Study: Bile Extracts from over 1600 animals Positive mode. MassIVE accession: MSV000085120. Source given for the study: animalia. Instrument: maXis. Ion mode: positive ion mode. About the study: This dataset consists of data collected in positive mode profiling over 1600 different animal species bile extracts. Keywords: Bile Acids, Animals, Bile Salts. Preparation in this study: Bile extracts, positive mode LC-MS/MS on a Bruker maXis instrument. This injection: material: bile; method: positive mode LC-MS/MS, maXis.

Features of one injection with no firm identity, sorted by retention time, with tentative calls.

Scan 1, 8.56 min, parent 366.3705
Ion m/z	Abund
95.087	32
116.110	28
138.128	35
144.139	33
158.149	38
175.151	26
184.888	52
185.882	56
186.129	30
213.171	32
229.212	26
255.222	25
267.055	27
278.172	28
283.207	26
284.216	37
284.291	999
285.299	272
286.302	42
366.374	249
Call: The ion is C24H48NO+. This scan alone may not settle the call. Some main peaks are unassigned, so the spectrum may be mixed.

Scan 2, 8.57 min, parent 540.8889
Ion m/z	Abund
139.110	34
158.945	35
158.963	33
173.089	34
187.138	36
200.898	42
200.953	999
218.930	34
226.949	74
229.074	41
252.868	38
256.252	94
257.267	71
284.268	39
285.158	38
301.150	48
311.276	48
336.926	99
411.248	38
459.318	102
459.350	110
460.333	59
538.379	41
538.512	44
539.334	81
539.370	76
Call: Likely inorganic or metal-containing ion. This scan alone may not settle the call. Confidence 0.78.

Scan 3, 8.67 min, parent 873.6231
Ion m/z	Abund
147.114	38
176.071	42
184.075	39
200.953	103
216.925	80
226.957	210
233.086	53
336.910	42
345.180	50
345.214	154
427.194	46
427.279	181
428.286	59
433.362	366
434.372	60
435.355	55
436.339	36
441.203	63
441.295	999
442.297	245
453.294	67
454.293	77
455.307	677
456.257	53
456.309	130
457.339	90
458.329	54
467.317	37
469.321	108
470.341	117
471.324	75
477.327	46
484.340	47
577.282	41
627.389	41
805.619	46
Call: Best ion formula, uncertain: C49H91KN2O6P+. This ion alone may not settle the call.

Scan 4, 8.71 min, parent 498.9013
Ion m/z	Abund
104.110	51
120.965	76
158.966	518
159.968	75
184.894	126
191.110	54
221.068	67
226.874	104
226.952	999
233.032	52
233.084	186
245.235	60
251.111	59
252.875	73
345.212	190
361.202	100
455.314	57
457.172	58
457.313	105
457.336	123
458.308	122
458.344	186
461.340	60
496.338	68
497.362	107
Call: Likely inorganic or metal-containing ion. This scan alone may not settle the call. Confidence 0.78.

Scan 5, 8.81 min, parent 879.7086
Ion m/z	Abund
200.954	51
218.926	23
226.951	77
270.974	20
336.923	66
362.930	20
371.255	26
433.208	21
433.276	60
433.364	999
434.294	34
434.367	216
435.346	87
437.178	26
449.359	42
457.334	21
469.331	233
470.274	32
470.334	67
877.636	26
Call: Best ion formula, uncertain: C58H96NaO4+. This ion alone may not settle the call. Confidence 0.75.
Annotated peaks: 433.276 = C29H37O3+

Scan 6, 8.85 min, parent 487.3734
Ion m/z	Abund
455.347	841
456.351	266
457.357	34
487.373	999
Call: Best ion formula, uncertain: C31H51O4+. This scan alone may not settle the call. Confidence 0.71.
Annotated peaks: 455.347 = C30H47O3+ (loss of CH4O)

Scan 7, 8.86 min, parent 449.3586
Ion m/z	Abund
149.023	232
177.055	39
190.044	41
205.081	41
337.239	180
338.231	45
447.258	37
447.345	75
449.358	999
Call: C26H50NaO4+; most likely C26H50O4 as [M+Na]+. No structure assigned.

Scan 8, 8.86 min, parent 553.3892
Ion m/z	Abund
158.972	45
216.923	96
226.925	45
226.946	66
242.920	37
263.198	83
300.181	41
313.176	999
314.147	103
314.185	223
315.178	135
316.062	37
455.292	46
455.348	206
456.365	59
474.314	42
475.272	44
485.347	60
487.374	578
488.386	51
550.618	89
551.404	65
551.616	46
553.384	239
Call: Best ion formula, uncertain: C30H58NaO5S+. This scan alone may not settle the call. Some main peaks are unassigned, so the spectrum may be mixed.

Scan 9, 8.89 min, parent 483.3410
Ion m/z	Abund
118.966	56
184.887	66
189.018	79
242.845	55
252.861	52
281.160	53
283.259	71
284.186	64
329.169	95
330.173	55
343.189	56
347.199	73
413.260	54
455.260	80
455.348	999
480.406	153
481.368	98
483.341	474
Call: Precursor loses CO to 455.348. Formula candidates: C26H47N2O6+ (score 0.09, explains 48%). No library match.

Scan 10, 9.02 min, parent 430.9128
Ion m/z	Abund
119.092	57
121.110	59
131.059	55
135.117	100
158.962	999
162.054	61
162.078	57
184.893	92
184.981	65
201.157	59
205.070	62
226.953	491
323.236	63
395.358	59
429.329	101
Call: Likely inorganic or metal-containing ion. Confidence 0.80.

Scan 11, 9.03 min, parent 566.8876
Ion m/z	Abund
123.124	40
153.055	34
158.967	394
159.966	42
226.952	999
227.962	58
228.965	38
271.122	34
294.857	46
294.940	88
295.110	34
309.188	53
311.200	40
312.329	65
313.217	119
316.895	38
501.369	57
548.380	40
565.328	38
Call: Probably not a sample metabolite as such: salt cluster ion, C8O8F12Na5+. Confidence 0.86.

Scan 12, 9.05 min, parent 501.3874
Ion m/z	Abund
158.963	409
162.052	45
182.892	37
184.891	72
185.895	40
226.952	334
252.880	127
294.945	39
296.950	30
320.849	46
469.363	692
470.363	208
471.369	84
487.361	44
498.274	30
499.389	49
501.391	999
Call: Best ion formula, uncertain: C30H54NaO4+. This scan alone may not settle the call.

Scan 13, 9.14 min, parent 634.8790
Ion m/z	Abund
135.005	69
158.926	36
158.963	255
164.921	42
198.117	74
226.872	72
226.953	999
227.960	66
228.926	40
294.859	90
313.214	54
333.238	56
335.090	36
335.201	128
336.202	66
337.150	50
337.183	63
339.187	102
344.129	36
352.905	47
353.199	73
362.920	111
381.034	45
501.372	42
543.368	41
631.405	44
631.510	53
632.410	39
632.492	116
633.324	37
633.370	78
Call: Likely inorganic or metal-containing ion. This scan alone may not settle the call. Confidence 0.78.

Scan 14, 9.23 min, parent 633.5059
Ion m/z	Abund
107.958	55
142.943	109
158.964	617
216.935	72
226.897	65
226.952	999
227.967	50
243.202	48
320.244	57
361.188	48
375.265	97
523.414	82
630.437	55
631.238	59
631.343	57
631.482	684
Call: The ion is C37H70NaO6+. This scan alone may not settle the call. Some main peaks are unassigned, so the spectrum may be mixed.

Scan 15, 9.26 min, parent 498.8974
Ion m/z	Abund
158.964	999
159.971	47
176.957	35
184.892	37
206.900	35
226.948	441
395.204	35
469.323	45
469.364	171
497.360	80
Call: Likely inorganic or metal-containing ion. Confidence 0.80.
